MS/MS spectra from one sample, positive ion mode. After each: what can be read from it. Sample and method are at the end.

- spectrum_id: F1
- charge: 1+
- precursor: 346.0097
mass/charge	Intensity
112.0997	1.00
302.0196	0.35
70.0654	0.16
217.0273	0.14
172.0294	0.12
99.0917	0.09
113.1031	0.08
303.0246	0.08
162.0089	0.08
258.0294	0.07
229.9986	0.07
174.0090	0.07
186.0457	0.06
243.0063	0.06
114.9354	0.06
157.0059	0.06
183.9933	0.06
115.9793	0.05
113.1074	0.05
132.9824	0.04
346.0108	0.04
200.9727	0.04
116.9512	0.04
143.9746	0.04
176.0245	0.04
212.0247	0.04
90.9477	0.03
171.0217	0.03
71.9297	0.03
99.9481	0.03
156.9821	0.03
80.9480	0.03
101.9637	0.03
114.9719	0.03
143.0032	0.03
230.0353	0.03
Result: Likely iron adduct ion: FeC10H14N2O8+. This scan alone may not settle the call. RT 4 s.

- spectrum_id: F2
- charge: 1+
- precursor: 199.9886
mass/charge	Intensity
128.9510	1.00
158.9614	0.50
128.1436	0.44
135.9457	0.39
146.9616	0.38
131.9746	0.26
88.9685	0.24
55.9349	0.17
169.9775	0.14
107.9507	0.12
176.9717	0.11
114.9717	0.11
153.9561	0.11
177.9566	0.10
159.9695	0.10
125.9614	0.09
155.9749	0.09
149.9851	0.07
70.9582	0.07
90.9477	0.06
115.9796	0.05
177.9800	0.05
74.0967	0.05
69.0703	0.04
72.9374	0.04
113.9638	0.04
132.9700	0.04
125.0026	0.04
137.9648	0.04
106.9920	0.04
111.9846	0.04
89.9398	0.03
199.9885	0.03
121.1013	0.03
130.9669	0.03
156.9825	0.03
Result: Reads as inorganic or metal-containing ion. RT 5 s.

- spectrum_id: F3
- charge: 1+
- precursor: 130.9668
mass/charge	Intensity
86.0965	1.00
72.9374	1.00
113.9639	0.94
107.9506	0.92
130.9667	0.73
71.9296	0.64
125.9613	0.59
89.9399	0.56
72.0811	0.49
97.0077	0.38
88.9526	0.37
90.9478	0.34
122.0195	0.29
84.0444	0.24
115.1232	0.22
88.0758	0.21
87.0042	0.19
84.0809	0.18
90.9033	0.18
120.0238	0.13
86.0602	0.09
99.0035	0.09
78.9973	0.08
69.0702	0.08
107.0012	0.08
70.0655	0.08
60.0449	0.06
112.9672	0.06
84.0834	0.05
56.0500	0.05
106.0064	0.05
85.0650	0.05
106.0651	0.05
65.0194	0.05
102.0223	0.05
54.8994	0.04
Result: Likely iron adduct ion: FeC2H5NO2+. RT 6 s.

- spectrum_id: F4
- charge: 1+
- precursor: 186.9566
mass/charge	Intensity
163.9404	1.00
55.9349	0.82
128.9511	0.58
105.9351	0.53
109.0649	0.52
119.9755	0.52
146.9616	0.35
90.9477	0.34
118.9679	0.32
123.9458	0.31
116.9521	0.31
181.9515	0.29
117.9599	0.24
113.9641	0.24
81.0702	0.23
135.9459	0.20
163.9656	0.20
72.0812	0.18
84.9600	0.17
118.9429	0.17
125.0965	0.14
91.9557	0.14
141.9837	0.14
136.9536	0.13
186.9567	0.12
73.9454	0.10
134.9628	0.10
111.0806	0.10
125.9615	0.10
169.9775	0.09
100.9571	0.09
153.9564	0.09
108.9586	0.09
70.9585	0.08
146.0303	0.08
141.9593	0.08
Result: Reads as inorganic or metal-containing ion. RT 8 s.

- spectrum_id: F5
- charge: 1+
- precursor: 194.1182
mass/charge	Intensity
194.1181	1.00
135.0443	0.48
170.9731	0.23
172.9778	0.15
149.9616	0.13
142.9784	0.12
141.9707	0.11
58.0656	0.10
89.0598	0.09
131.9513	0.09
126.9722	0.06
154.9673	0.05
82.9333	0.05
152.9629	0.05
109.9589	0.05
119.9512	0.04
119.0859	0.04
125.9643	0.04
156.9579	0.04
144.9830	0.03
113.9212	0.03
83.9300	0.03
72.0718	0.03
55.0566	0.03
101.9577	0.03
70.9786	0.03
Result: Ion formula probably C11H16NO2+. This scan alone may not settle the call. RT 13 s.

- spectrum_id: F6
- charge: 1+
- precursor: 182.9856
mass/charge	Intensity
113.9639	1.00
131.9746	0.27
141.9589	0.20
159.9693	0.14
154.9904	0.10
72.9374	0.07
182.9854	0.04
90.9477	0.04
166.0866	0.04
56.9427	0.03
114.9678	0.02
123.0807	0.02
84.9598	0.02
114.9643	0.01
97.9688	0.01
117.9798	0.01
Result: Reads as inorganic or metal-containing ion. RT 14 s.

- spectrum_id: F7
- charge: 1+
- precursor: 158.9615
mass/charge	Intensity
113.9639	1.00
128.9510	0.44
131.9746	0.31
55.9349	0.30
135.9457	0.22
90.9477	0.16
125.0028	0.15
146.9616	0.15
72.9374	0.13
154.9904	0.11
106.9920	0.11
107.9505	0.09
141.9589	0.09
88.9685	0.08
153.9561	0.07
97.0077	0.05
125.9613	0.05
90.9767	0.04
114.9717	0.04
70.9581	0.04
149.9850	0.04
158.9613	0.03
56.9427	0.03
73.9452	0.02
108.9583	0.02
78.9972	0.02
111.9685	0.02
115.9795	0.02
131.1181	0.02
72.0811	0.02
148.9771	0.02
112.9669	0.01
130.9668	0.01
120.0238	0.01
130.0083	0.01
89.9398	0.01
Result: Reads as inorganic or metal-containing ion. RT 14 s.

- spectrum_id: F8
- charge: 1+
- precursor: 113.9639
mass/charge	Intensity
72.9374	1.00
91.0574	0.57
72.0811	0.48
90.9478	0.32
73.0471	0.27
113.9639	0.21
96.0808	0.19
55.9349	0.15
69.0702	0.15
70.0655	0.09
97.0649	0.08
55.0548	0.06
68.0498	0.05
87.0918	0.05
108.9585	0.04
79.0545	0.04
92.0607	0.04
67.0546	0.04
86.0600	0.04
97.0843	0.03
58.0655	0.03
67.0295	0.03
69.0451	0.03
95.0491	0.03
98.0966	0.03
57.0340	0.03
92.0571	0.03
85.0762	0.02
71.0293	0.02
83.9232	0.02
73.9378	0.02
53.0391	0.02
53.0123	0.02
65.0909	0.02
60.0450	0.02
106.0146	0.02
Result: Likely iron adduct ion: FeC2H4NO+. RT 15 s.

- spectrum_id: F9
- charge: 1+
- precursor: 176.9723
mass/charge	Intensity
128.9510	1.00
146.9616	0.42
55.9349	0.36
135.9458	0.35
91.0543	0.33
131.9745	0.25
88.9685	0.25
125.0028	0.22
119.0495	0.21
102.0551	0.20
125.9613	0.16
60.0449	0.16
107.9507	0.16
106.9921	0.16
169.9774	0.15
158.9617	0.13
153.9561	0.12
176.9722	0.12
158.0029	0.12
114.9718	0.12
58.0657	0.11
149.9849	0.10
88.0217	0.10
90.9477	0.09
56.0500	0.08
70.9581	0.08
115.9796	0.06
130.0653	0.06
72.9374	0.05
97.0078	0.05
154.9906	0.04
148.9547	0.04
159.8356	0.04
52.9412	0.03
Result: Reads as inorganic or metal-containing ion. RT 16 s.

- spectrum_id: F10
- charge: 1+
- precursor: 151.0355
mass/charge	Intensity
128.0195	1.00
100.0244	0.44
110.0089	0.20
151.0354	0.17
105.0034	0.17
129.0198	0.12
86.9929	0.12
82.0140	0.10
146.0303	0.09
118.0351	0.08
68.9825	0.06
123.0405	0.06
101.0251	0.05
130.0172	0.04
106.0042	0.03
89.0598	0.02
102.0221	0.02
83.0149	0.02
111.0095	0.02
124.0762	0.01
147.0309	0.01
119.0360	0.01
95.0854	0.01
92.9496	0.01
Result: Likely magnesium adduct ion: MgC5H7N2O2+. RT 16 s.

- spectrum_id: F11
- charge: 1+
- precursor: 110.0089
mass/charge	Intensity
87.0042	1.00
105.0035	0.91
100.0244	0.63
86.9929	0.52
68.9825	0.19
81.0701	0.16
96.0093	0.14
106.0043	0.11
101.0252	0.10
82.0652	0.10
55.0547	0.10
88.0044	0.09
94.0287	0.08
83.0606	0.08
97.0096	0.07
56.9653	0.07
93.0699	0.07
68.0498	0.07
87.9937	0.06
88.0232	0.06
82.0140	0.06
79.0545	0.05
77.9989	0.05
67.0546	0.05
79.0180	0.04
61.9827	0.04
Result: Likely magnesium adduct ion: MgC3H4NO2+. RT 16 s.

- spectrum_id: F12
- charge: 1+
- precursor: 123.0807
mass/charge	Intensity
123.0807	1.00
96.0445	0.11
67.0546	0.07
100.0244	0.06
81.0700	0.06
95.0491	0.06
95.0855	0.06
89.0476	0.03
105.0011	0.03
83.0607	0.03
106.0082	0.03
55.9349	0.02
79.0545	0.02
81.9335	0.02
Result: Ion C8H11O+, likely [M+H]+ of C8H10O; structure open. RT 17 s.

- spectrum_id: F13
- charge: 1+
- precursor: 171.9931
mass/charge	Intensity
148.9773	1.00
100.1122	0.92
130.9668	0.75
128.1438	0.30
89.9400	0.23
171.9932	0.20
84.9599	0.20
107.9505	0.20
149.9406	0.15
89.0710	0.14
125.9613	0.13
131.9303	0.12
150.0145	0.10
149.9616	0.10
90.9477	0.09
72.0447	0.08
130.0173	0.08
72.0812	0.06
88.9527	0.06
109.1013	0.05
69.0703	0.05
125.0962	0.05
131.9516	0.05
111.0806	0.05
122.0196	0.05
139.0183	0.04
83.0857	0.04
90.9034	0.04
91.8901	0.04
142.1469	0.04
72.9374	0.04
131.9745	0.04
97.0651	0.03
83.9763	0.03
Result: Reads as inorganic or metal-containing ion. RT 17 s.

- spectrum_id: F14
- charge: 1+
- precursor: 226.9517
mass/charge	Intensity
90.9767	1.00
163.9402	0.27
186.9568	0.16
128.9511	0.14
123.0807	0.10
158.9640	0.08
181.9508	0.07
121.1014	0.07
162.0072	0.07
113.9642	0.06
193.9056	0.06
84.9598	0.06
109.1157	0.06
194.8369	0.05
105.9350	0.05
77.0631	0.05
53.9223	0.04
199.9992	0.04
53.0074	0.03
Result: Reads as inorganic or metal-containing ion. RT 18 s.

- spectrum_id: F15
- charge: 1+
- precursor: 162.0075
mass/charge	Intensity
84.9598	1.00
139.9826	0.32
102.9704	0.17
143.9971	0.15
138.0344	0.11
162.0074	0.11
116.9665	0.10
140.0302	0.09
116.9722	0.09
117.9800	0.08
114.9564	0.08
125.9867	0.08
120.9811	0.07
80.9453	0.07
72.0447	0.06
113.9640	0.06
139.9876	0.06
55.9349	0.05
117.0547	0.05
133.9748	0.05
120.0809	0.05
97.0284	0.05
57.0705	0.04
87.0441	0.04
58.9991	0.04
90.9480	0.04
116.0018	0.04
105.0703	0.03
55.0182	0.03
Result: Reads as inorganic or metal-containing ion. RT 19 s.

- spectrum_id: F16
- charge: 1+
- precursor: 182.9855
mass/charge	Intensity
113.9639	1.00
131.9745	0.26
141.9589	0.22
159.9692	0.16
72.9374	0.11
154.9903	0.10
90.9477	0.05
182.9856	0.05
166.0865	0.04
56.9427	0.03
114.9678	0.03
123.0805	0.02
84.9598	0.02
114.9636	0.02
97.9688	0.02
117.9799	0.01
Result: Reads as inorganic or metal-containing ion. RT 24 s.

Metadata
Source: Rattus norvegicus
Mass spectrometer: Q Exactive
Sex: female
Data set: Nicotine Feeding Response Metabolomics
